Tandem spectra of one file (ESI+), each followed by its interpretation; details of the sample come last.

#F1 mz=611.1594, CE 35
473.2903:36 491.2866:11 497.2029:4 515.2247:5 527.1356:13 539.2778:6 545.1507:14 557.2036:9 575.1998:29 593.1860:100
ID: Ion formula probably C27H31O16+. This scan alone may not settle the call. Some main peaks are unassigned, so the spectrum may be mixed. Elutes at 35.0 min.

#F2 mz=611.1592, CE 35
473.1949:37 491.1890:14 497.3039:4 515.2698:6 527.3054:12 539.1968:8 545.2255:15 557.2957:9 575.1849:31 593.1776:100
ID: Ion formula probably C27H31O16+. This scan alone may not settle the call. Some main peaks are unassigned, so the spectrum may be mixed. Elutes at 35.0 min.

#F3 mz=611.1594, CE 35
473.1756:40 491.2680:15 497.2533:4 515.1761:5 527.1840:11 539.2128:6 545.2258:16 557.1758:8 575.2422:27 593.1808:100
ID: Ion formula probably C27H31O16+. This scan alone may not settle the call. Some main peaks are unassigned, so the spectrum may be mixed. Elutes at 35.0 min.

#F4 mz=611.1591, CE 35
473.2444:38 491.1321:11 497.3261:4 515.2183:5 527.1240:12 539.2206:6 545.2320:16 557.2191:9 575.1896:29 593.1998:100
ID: Ion formula probably C27H31O16+. This scan alone may not settle the call. Some main peaks are unassigned, so the spectrum may be mixed. Elutes at 35.1 min.

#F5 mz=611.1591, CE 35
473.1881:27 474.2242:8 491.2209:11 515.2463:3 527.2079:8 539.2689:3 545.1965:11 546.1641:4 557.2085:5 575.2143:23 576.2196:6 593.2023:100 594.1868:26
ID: Ion formula probably C27H31O16+. This scan alone may not settle the call. Some main peaks are unassigned, so the spectrum may be mixed. Elutes at 35.1 min.

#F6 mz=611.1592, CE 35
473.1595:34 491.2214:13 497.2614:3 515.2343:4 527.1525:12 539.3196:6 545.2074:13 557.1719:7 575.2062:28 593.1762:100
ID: Ion formula probably C27H31O16+. This scan alone may not settle the call. Some main peaks are unassigned, so the spectrum may be mixed. Elutes at 35.1 min.

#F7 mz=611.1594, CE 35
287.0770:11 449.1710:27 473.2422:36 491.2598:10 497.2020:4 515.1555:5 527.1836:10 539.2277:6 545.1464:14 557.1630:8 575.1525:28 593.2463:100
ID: Ion formula probably C27H31O16+. This scan alone may not settle the call. Some main peaks are unassigned, so the spectrum may be mixed. Elutes at 35.1 min.

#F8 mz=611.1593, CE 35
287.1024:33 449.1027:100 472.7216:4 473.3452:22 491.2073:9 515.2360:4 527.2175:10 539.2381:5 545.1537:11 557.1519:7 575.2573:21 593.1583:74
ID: Ion formula probably C27H31O16+. Some main peaks are unassigned, so the spectrum may be mixed. Elutes at 35.2 min.

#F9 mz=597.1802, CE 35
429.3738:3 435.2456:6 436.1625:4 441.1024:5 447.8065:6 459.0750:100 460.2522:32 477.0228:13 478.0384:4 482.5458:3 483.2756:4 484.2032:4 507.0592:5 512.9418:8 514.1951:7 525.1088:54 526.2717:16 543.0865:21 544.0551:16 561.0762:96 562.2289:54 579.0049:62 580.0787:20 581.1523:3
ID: Ion formula probably C27H33O15+. Some main peaks are unassigned, so the spectrum may be mixed. Elutes at 35.2 min.

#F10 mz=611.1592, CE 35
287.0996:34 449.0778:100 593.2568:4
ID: Ion formula probably C27H31O16+. This scan alone may not settle the call. Some main peaks are unassigned, so the spectrum may be mixed. Elutes at 35.4 min.

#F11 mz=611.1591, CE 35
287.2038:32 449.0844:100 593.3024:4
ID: Ion formula probably C27H31O16+. This scan alone may not settle the call. Elutes at 35.4 min.

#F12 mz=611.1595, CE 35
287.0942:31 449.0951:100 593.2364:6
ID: Ion formula probably C27H31O16+. This scan alone may not settle the call. Elutes at 35.4 min.

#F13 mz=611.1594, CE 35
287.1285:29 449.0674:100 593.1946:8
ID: Ion formula probably C27H31O16+. This scan alone may not settle the call. Elutes at 35.5 min.

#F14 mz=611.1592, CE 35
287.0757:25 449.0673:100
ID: Ion formula probably C27H31O16+. This scan alone may not settle the call. Elutes at 35.9 min.

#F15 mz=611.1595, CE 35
287.0929:27 449.0848:100[C24H17O9+ (C3H14O7 lost)]
ID: Composition C27H31O16+; not identified further. This scan alone may not settle the call. (p = 0.95). Elutes at 36.0 min.

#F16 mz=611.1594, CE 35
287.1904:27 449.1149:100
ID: Composition C27H31O16+; not identified further. Elutes at 36.0 min.

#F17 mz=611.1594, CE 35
287.1024:26 449.0732:100[C20H17O12+ (C7H14O4 lost)]
ID: Ion formula probably C27H31O16+. This scan alone may not settle the call. (p = 0.90). Elutes at 36.0 min.
Ranked candidates for C27H30O16 [M+H]+: Cyanidin-3,5-di-O-glucoside, [O-]c1cc(-c2[o+]c3cc(O)cc(OC4OC(CO)C(O)C(O)C4O)c3cc2OC2OC(CO)C(O)C(O)C2O)ccc1O (0.24); other (0.76)

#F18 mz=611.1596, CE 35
287.1697:28 449.1296:100[C18H25O13+ (C9H6O3 lost)]
ID: [M]+ of C27H31O16; a weak lead is Cyanidin-3,5-di-O-glucoside, [O-]c1cc(-c2[o+]c3cc(O)cc(OC4OC(CO)C(O)C(O)C4O)c3cc2OC2OC(CO)C(O)C(O)C2O)ccc1O or something close to it. This scan alone may not settle the call. (p = 0.60). Elutes at 36.1 min.
Ranked candidates: Cyanidin-3,5-di-O-glucoside, [O-]c1cc(-c2[o+]c3cc(O)cc(OC4OC(CO)C(O)C(O)C4O)c3cc2OC2OC(CO)C(O)C(O)C2O)ccc1O as [M]+ (0.16); kaempferol 3,7-di-O-glucoside, O=c1c(OC2OC(CO)C(O)C(O)C2O)c(-c2ccc(O)cc2)oc2cc(OC3OC(CO)C(O)C(O)C3O)cc(O)c12 as [M+H]+ (0.09); Luteolin-7,3'-di-O-glucoside, O=c1cc(-c2ccc(O)c(OC3OC(CO)C(O)C(O)C3O)c2)oc2cc(OC3OC(CO)C(O)C(O)C3O)cc(O)c12 as [M+H]+ (0.04); other (0.71)

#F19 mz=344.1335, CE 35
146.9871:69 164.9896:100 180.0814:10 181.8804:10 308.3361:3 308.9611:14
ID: Candidate ion formulas, none certain: C16H21ClF2N3O+ (66% of fragment height). Top candidate: [M+H]+ of C16H20ClF2N3O. Elutes at 36.1 min.

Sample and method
Listed for the study as a whole: Petroselinum crispum, blank sample
Acquired on: LTQ-FT (Thermo Fisher Scientific)
Sample: cultivar: Paramount; tissue: shoot; organism: Petroselinum crispum; treatment: cultivation shelf grown, 34S labeled
Dataset: LC-MS analysis of parsley
